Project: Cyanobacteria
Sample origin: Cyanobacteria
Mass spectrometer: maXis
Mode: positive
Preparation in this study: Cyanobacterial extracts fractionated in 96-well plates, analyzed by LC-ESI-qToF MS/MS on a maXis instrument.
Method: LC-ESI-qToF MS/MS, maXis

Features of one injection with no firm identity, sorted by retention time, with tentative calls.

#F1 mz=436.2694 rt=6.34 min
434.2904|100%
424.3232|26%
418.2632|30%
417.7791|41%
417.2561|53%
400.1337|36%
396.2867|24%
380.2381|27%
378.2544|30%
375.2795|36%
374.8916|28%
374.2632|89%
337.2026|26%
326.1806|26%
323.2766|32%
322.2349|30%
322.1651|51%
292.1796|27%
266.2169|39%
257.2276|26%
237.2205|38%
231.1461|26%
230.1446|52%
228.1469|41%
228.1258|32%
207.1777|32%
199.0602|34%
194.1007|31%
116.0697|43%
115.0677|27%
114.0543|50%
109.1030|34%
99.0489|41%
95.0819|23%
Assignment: Tentative composition C24H38NO6+.

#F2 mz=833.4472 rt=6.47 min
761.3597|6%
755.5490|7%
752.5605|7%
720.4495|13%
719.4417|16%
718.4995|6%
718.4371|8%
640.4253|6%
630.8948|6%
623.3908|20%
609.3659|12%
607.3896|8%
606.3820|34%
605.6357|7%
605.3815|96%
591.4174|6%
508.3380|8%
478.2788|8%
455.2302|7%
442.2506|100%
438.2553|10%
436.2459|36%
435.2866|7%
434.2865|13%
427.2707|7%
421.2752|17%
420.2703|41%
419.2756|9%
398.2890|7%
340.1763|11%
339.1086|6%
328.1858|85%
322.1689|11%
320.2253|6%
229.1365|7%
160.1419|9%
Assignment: Tentative composition C44H66N4NaO8S+. Another ion of the same compound would help confirm this. Estimated probability 0.68.
Peak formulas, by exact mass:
  m/z 761.3597 C39H54N4NaO8S+ loss of C5H12
  m/z 322.1689 C14H28NO5S+

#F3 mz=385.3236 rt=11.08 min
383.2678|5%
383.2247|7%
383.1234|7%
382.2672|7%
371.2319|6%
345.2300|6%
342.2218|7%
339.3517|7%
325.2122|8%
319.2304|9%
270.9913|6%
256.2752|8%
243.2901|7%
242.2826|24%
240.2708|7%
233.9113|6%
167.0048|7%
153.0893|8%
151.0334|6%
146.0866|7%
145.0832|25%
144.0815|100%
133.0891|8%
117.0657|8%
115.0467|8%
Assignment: Likely tryptamine-C15:0, CCCCCCCCCCCCCCC(=O)NCCc1c[nH]c2ccccc12 or a close isomer (C25H40N2O, [M+H]+). Likely class: Indoles and derivatives. Estimated probability 0.74.
Possible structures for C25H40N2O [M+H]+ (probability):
  tryptamine-C15:0, CCCCCCCCCCCCCCC(=O)NCCc1c[nH]c2ccccc12 39%
  none of these 61%
Peak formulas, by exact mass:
  m/z 242.2826 C16H36N+
  m/z 240.2708 C16H34N+
  m/z 144.0815 C10H10N+

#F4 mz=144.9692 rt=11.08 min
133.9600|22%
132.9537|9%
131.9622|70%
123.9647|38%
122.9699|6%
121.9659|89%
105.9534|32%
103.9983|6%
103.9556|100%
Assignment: Likely inorganic or metal-containing ion. Estimated probability 0.80.
